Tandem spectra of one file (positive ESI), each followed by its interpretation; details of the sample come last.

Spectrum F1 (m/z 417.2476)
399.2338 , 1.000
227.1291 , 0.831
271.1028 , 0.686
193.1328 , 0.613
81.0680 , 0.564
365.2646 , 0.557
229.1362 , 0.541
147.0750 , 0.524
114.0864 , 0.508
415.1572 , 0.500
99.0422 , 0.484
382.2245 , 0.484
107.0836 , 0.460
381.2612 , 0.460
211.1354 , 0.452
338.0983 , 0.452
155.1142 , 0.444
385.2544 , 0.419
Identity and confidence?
Neutral losses: H2O to 399.2338. Low-mass fragments fit 147.0750 C5H11N2O3+. No confident formula. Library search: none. Elutes at 286 s.

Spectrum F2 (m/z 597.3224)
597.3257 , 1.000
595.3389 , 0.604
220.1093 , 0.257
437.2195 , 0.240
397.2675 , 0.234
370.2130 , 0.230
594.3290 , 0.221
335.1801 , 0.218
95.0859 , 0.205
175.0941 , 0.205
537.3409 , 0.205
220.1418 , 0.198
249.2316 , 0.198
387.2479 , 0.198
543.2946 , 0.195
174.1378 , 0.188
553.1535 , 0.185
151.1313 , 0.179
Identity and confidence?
Best ion formula, uncertain: C29H50NaO11+. This ion alone may not settle the call. Elutes at 319 s.

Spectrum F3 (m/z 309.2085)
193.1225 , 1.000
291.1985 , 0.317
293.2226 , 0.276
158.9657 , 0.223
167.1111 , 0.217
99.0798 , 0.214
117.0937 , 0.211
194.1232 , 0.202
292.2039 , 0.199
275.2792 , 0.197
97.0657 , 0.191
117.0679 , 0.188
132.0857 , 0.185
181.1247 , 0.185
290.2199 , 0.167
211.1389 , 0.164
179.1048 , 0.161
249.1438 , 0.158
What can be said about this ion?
Best ion formula, uncertain: C18H29O4+. This scan alone may not settle the call. Much of the strong signal is not assigned to this ion. Elutes at 358 s.

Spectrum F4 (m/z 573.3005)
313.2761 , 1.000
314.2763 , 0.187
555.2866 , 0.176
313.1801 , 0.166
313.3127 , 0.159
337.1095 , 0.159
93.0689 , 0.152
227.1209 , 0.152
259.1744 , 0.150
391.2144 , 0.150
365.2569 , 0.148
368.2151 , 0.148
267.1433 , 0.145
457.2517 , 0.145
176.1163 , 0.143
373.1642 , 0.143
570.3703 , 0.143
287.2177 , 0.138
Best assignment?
Neutral losses: H2O to 555.2866. No confident formula. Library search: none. Elutes at 363 s.

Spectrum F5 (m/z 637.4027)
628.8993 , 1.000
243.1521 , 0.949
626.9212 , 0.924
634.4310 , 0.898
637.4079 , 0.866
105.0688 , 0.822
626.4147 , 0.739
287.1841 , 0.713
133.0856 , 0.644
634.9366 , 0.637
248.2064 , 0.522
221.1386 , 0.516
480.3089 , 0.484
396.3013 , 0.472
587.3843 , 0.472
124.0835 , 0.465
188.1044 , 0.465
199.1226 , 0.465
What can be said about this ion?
Best ion formula, uncertain: C28H62NO12S+. The selected precursor is its M+1 isotope peak. Elutes at 390 s.

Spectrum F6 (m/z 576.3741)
227.1289 , 1.000 <C12H19O4+>
415.2374 , 0.619
574.4092 , 0.619
371.2455 , 0.587 <C20H35O6+>
541.3390 , 0.531 <C29H49O9+ (loss of H2O + NH3)>
109.0635 , 0.494 <C7H9O+>
171.1033 , 0.469
211.1474 , 0.462 <C16H19+>
109.1030 , 0.444
190.1240 , 0.413 <C12H16NO+>
397.2201 , 0.413
165.0895 , 0.406 <C10H13O2+>
89.0604 , 0.394 <C4H9O2+>
243.1365 , 0.394 <C16H19O2+>
425.2923 , 0.387
559.3535 , 0.387
228.1420 , 0.381
369.1312 , 0.381
What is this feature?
Best ion formula, uncertain: C29H54NO10+. The call may need more than this one scan. Elutes at 393 s.

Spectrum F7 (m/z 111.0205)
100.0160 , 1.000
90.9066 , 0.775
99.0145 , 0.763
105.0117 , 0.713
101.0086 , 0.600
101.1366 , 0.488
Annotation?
Best ion formula, uncertain: C2H8O3P+. Much of the strong signal is not assigned to this ion. Elutes at 397 s.

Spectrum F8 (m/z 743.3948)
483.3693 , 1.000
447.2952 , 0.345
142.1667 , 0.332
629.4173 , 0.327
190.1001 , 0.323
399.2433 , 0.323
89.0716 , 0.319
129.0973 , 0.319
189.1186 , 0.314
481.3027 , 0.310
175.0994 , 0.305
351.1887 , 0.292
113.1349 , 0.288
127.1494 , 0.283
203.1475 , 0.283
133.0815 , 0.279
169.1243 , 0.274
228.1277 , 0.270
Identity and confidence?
Low-mass fragments fit 127.1494 C9H19+, 89.0716 C3H9N2O+. No confident formula. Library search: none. Elutes at 400 s.

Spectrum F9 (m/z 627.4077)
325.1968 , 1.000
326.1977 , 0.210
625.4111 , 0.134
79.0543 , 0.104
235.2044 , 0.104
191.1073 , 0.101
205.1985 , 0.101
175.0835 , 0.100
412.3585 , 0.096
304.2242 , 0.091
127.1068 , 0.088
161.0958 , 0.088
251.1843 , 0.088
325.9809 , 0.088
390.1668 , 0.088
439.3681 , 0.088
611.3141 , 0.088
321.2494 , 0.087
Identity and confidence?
Low-mass fragments fit 79.0543 C6H7+. No confident formula. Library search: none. Elutes at 418 s.

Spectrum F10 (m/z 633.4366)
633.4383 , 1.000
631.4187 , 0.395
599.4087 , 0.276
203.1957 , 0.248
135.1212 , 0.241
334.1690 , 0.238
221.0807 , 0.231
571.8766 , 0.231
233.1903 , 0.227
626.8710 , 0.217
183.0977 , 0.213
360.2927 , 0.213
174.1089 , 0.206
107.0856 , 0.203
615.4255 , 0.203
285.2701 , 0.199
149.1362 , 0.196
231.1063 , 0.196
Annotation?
Best ion formula, uncertain: C35H62NaO8+. This ion alone may not settle the call. Elutes at 426 s.

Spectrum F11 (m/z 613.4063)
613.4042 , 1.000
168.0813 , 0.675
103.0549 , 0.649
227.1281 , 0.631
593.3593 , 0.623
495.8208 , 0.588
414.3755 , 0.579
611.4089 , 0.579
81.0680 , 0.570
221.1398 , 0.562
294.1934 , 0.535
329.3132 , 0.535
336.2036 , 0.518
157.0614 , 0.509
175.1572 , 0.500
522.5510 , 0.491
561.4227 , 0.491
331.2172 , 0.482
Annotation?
Best ion formula, uncertain: C35H58NaO7+. This ion alone may not settle the call. Much of the strong signal is not assigned to this ion. Elutes at 451 s.

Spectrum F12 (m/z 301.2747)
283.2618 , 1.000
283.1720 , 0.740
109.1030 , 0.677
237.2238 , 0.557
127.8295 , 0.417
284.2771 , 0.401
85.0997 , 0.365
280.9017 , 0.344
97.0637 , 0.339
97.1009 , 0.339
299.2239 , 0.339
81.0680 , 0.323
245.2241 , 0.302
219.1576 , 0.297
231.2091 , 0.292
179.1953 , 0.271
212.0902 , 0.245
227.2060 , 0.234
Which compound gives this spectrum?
C18H37O3+; most likely C18H36O3 as [M+H]+. No structure assigned. Much of the strong signal is not assigned to this ion. Elutes at 453 s.

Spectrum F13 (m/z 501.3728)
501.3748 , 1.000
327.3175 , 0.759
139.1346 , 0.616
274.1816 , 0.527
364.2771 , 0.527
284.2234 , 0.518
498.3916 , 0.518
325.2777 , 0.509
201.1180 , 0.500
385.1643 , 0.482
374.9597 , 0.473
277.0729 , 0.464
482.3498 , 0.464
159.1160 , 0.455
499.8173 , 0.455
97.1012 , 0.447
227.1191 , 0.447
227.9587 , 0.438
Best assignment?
Best ion formula, uncertain: C26H54NaO7+. This ion alone may not settle the call. Much of the strong signal is not assigned to this ion. Elutes at 456 s.

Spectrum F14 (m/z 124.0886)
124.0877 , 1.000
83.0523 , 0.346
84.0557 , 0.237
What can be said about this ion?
C6H10N3+; most likely C6H9N3 as [M+H]+. No structure assigned. Elutes at 463 s.

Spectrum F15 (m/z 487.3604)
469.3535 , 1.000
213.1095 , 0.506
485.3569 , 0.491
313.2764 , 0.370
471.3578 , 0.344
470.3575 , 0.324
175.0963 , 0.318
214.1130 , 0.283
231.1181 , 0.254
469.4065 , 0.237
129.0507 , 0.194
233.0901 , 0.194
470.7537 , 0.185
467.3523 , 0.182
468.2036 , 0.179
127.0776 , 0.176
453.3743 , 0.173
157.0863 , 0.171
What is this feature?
Neutral losses: HF to 467.3523, H2S to 453.3743. No confident formula. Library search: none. Elutes at 474 s.

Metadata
Instrument: maXis
Run type: blank
Method: C18 positive ESI, maXis Q-TOF
Project: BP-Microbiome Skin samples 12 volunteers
